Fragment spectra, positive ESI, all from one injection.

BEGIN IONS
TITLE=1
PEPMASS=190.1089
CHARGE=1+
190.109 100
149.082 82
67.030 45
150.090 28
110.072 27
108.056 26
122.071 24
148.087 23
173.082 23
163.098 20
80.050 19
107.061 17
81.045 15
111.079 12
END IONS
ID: Composition C9H12N5+; not identified further. A better scan would help confirm this. Eluted at 620 s.
Peaks:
- m/z 67.030 C3H3N2+
- m/z 80.050 C5H6N+
- m/z 81.045 C4H5N2+
- m/z 107.061 C6H7N2+ (C3H5N3 lost)
- m/z 108.056 C5H6N3+ (C4H6N2 lost)
- m/z 110.072 C5H8N3+ (C4H4N2 lost)
- m/z 122.071 C6H8N3+ (C3H4N2 lost)
- m/z 148.087 C8H10N3+ (CH2N2 lost)
- m/z 149.082 C7H9N4+ (C2H3N lost)
- m/z 150.090 C7H10N4+•
- m/z 163.098 C8H11N4+ (HCN lost)
- m/z 173.082 C9H9N4+ (NH3 lost)
- m/z 190.109 C9H12N5+ precursor

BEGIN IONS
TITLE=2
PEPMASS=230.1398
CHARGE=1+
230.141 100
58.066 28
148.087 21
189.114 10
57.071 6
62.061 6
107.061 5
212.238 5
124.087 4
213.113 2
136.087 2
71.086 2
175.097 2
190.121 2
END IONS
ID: Composition C12H16N5+; not identified further. A better scan would help confirm this. Eluted at 619 s.
Peaks:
- m/z 57.071 C4H9+
- m/z 58.066 C3H8N+
- m/z 71.086 C5H11+
- m/z 107.061 C6H7N2+
- m/z 124.087 C6H10N3+
- m/z 136.087 C7H10N3+ (C5H6N2 lost)
- m/z 148.087 C8H10N3+ (C4H6N2 lost)
- m/z 189.114 C10H13N4+ (C2H3N lost)
- m/z 213.113 C12H13N4+ (NH3 lost)
- m/z 230.141 C12H16N5+ precursor

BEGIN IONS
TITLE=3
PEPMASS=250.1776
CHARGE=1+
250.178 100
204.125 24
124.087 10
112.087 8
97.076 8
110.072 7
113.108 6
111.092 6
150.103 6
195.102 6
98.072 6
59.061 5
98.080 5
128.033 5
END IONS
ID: C11H20N7+; most likely C11H19N7 as [M+H]+. No structure assigned. A better scan would help confirm this. Eluted at 620 s.
Chance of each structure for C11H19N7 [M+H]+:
- CNN=CNN1CCN(c2cc(C)ncn2)CC1 20%
- CCc1nn(C)c(NCCc2ncn(C)n2)c1N 8%
- none of these 72%
Peaks:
- m/z 59.061 C2H7N2+
- m/z 97.076 C5H9N2+
- m/z 98.072 C4H8N3+
- m/z 110.072 C5H8N3+
- m/z 111.092 C6H11N2+
- m/z 112.087 C5H10N3+
- m/z 113.108 C6H13N2+
- m/z 124.087 C6H10N3+
- m/z 150.103 C8H12N3+
- m/z 204.125 C10H14N5+ (CH6N2 lost)
- m/z 250.178 C11H20N7+ precursor

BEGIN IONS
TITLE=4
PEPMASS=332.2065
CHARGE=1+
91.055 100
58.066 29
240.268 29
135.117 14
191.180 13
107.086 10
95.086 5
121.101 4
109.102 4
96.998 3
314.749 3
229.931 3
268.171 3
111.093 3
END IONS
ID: Ranked ion formulas (unconfirmed): C16H30NO6+ (71% of fragment height). Under C16H30NO6+: peaks explained: 191.180 C14H23+, 135.117 C10H15+, 121.101 C9H13+, 107.086 C8H11+, 95.086 C7H11+, 91.055 C7H7+, 58.066 C3H8N+. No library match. Eluted at 617 s.

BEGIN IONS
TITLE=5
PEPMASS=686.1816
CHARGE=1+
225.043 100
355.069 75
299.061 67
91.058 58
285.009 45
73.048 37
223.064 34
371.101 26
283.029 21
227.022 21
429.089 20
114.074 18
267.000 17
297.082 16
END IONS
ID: Reads as siloxane background ion. Eluted at 620 s.

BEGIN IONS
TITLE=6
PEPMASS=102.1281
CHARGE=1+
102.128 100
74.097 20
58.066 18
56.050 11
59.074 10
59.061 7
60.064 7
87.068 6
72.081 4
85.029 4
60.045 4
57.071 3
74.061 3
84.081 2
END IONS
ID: [M+H]+ of C6H15N; best candidate, uncertain: Triethylamine, CCN(CC)CC. Class: Organonitrogen compounds. Eluted at 620 s.
Chance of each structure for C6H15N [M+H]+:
- Triethylamine, CCN(CC)CC 58%
- N,N-dimethylbutylamine, CCCCN(C)C 4%
- hexylamine, CCCCCCN 3%
- none of these 35%
Peaks:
- m/z 57.071 C4H9+ (C2H7N lost)
- m/z 58.066 C3H8N+ (C3H8 lost)
- m/z 72.081 C4H10N+ (C2H6 lost)
- m/z 74.097 C4H12N+ (C2H4 lost)
- m/z 102.128 C6H16N+ precursor

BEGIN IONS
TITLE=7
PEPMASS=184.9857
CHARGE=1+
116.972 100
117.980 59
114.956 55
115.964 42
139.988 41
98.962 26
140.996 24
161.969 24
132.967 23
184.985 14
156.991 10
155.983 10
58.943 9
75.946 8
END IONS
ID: Reads as inorganic or metal-containing ion. Eluted at 616 s.

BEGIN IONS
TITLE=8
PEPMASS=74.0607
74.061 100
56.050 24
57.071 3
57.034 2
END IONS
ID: Best ion formula, uncertain: C3H8NO+. Eluted at 618 s.
Chance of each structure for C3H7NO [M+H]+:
- 2-aminoprop-2-en-1-ol, C=C(N)CO 15%
- N-Methylacetamide, CNC(C)=O 11%
- Propanamide, CCC(N)=O 9%
- 3-aminoprop-2-en-1-ol, NC=CCO 8%
- Aminoacetone, CC(=O)CN 7%
- none of these 50%
Peaks:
- m/z 56.050 C3H6N+ (H2O lost)
- m/z 57.034 C3H5O+ (NH3 lost)
- m/z 74.061 C3H8NO+ precursor

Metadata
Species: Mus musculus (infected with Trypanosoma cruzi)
Instrument: Q Exactive
Health: acute Chagas disease
Extract: methanol (100%)
Method: polar C18, positive mode, Q Exactive
Latitude and longitude as deposited: 35.19 N, 97.44 W
Treatment: vehicle
Material: blood plasma
Dataset: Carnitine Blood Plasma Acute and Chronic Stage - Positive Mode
